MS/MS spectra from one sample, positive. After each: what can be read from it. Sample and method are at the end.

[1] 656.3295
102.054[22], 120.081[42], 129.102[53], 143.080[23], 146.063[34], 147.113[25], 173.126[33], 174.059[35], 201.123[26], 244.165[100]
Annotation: Fragments with one fitting formula: 120.081 C8H10N+, 102.054 C4H8NO2+. Commonly read as 120.081 (phenylalanine immonium), though other structures fit. No confident formula. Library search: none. Retention time: 291 s.

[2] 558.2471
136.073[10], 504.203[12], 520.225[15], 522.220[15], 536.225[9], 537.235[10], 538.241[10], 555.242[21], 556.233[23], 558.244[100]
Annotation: Losses from the precursor: HF to 538.241. No confident formula. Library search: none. Retention time: 319 s.

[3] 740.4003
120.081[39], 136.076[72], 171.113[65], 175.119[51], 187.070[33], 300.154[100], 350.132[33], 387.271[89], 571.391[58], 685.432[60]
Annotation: Fragments with one fitting formula: 120.081 C8H10N+. Commonly read as 120.081 (phenylalanine immonium), though other structures fit. No confident formula. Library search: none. Retention time: 283 s.

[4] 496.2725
110.070[24], 126.022[100] C2H8NO3S+, 157.100[24] C12H13+, 159.116[25] C12H15+, 161.131[31] C12H17+, 175.113[25], 208.065[44] C7H14NO4S+, 317.221[30], 335.236[30] C24H31O+, 355.264[25]
Annotation: Best ion formula, uncertain: C26H42NO6S+. Likely class: Steroids and steroid derivatives. Retention time: 315 s.

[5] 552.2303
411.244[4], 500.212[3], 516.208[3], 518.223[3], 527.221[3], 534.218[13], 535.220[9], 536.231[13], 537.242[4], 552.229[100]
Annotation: Best ion formula, uncertain: C24H34N5O10+. The call may need more than this one scan. Retention time: 314 s.

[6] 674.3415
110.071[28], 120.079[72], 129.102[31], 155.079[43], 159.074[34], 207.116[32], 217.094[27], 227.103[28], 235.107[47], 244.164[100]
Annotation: No confident formula. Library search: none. Retention time: 285 s.

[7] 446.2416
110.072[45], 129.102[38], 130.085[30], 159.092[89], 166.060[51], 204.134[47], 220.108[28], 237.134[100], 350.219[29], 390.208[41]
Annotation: No confident formula. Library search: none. Retention time: 269 s.

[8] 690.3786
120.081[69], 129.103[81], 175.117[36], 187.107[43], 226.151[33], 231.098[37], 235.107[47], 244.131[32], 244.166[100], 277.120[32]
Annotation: Fragments with one fitting formula: 120.081 C8H10N+. Commonly read as 120.081 (phenylalanine immonium), though other structures fit. No confident formula. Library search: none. Retention time: 278 s.

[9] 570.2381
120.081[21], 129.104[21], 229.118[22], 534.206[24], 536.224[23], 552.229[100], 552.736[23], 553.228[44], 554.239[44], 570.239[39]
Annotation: Losses from the precursor: H2O to 552.229. Fragments with one fitting formula: 120.081 C8H10N+. Commonly read as 120.081 (phenylalanine immonium), though other structures fit. No confident formula. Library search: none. Retention time: 317 s.

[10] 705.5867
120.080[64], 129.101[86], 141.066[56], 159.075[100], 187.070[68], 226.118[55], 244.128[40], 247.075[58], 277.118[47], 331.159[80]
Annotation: Fragments with one fitting formula: 120.080 C8H10N+. Commonly read as 120.080 (phenylalanine immonium), though other structures fit. Ranked ion formulas (unconfirmed): C39H82N2O6P+ (score 0.17, explains 87%). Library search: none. Retention time: 299 s.

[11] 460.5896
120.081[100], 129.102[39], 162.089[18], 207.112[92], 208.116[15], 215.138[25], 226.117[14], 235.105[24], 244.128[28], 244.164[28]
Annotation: Fragments with one fitting formula: 120.081 C8H10N+. Commonly read as 120.081 (phenylalanine immonium), though other structures fit. No confident formula. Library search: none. Retention time: 276 s.

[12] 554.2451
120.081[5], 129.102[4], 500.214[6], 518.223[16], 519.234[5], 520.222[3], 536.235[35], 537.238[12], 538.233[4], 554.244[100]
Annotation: Losses from the precursor: H2O to 536.235, 2 H2O to 518.223, 3 H2O to 500.214. Fragments with one fitting formula: 120.081 C8H10N+. Ranked ion formulas (unconfirmed): C30H34F2N3O5+ (score 0.17, explains 91%). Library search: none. Retention time: 301 s.

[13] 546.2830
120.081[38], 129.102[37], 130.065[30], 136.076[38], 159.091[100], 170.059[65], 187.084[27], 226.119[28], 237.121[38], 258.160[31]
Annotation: Fragments with one fitting formula: 130.065 C9H8N+, 120.081 C8H10N+. Commonly read as 130.065 (indole methylene), 120.081 (phenylalanine immonium), though other structures fit. No confident formula. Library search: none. Retention time: 289 s.

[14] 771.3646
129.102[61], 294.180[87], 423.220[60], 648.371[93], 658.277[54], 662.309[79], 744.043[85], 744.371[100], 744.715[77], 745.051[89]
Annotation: No confident formula. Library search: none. Retention time: 286 s.

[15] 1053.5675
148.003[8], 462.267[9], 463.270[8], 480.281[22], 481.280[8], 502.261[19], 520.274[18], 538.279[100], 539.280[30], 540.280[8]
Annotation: Ion formula C52H90N2NaO14S2+; adduct and structure open. Some main peaks are unassigned, so the spectrum may be mixed. Retention time: 308 s.

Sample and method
Sample origin: Mus musculus
Instrument: maXis
Study design: Control mouse dataset with aqueous (A) and organic (B) extraction fractions of numbered samples, plus chow, stool, control and QC samples. Runs are triplicate injections of each sample.
Preparation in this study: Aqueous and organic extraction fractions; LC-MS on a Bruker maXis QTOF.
Extract: aqueous
Study: Mouse dataset
Keywords: Mouse
